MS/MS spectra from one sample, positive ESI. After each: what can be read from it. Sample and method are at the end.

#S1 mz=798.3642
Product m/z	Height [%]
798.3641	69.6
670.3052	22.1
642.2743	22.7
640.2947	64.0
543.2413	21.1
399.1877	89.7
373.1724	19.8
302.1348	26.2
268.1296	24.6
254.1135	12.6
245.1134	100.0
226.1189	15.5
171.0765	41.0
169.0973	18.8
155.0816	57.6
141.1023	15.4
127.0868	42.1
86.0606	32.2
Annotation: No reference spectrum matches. Formula: undetermined. By mass alone: 171.0765 C7H11N2O3+, 155.0816 C7H11N2O2+, 127.0868 C6H11N2O+, 86.0606 C4H8NO+. RT = 1.2 min

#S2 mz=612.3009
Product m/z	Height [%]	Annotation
612.3043	11.5	C26H42N7O10+ (precursor)
456.2093	73.1	C19H30N5O8+ (loss of C7H12N2O2)
454.2301	8.8	C20H32N5O7+ (loss of C6H10N2O3)
343.1615	4.9
286.1399	100.0	C12H20N3O5+
268.1292	11.7	C12H18N3O4+
229.1185	5.2	C10H17N2O4+
215.1393	7.9	C10H19N2O3+
211.1079	3.9
189.0871	51.9	C7H13N2O4+
187.1078	4.5	C8H15N2O3+
171.0765	41.5	C7H11N2O3+
155.0816	15.0	C7H11N2O2+
143.0816	8.0	C6H11N2O2+
129.1025	5.2	C6H13N2O+
127.0868	12.7	C6H11N2O+
116.0710	3.7
86.0606	19.8	C4H8NO+
Annotation: Ion C26H42N7O10+, likely [M+H]+ of C26H41N7O10; structure open. A better scan would help confirm this. RT = 1.1 min

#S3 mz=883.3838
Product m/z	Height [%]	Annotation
883.3820	19.3	C36H55N10O16+ (precursor)
598.2460	8.1
511.2520	9.2
394.1735	6.2
343.1616	8.8
309.1558	6.4
286.1398	100.0	C12H20N3O5+
266.1137	12.9	C12H16N3O4+
226.1188	8.9	C10H16N3O3+
189.0871	79.0	C7H13N2O4+
187.0716	11.6	C7H11N2O4+
171.0764	6.8	C7H11N2O3+
169.0973	7.9	C8H13N2O2+
155.0816	34.6	C7H11N2O2+
141.1023	7.3	C7H13N2O+
127.0868	35.1	C6H11N2O+
115.0870	6.6	C5H11N2O+
86.0607	11.9	C4H8NO+
Annotation: Ion C36H55N10O16+, likely [M+H]+ of C36H54N10O16; structure open. RT = 1.2 min

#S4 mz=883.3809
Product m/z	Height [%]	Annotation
883.3815	20.0	C36H55N10O16+ (precursor)
598.2465	7.4
511.2518	9.4
394.1721	6.5
343.1614	8.7
309.1555	5.8
286.1399	100.0	C12H20N3O5+
266.1137	11.5	C12H16N3O4+
226.1188	9.5	C10H16N3O3+
189.0871	79.8	C7H13N2O4+
187.0715	10.8	C7H11N2O4+
171.0765	6.8	C7H11N2O3+
169.0974	8.1	C8H13N2O2+
159.0765	5.9	C6H11N2O3+
155.0816	33.7	C7H11N2O2+
141.1023	7.3	C7H13N2O+
127.0868	33.9	C6H11N2O+
86.0606	11.3	C4H8NO+
Annotation: Ion C36H55N10O16+, likely [M+H]+ of C36H54N10O16; structure open. RT = 1.2 min

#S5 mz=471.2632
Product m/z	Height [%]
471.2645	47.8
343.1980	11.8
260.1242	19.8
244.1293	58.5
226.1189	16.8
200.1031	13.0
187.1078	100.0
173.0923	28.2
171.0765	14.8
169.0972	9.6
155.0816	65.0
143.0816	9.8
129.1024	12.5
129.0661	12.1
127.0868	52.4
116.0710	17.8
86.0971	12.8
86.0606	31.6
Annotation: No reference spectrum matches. Formula: undetermined. By mass alone: 173.0923 C7H13N2O3+, 171.0765 C7H11N2O3+, 143.0816 C6H11N2O2+, 129.1024 C6H13N2O+, 129.0661 C5H9N2O2+, 127.0868 C6H11N2O+, 116.0710 C5H10NO2+, 86.0971 C5H12N+, 86.0606 C4H8NO+. RT = 1.1 min

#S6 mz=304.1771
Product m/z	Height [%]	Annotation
304.1768	100.0	C15H22N5O2+ (precursor)
287.1503	16.2	C15H19N4O2+ (loss of NH3)
262.1552	1.2
259.1558	1.2
245.1285	96.8	C14H17N2O2+ (loss of CH5N3)
244.1445	6.4	C14H18N3O+ (loss of CH4N2O)
217.1337	28.0	C13H17N2O+ (loss of C2H5N3O)
216.1496	3.2
200.1072	4.7	C13H14NO+ (loss of C2H8N4O)
175.0867	2.6
172.1121	2.0
120.0810	4.9	C8H10N+ (loss of C7H12N4O2)
98.0605	8.1	C5H8NO+
91.0547	2.1
Annotation: Tentatively N=C(N)NCCCC1NC(=O)C(Cc2ccccc2)NC1=O or a related isomer (C15H21N5O2, [M+H]+). Likely class: Carboxylic acids and derivatives. RT = 1.1 min.
Chance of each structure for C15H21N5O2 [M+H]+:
  N=C(N)NCCCC1NC(=O)C(Cc2ccccc2)NC1=O: 0.58
  not listed: 0.42

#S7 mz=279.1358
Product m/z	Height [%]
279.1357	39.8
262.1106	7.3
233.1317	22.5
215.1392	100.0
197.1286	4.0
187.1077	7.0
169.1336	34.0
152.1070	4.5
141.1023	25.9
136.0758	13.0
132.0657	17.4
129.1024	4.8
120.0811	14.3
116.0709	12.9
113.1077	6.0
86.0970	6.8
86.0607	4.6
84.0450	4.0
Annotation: Tentative composition C14H19N2O4+. Another ion of the same compound would help confirm this. RT = 1.2 min

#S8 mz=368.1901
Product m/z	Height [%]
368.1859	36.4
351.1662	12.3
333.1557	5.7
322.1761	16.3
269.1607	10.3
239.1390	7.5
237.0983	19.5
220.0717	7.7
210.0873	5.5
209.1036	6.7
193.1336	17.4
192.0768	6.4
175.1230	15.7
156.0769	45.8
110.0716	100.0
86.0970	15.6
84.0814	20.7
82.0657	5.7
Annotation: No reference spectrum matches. Ranked ion formulas (unconfirmed): C14H27N5NaO5+, score 0.14. By mass alone: 156.0769 C6H10N3O2+, 86.0970 C5H12N+, 84.0814 C5H10N+, 82.0657 C5H8N+. RT = 1.1 min

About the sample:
Species: Alteromonas
Mass spectrometer: Q Exactive
This injection: medium: iron-free medium; genotype: wild type; extract: PPL SPE, acidified to pH 2
Dataset: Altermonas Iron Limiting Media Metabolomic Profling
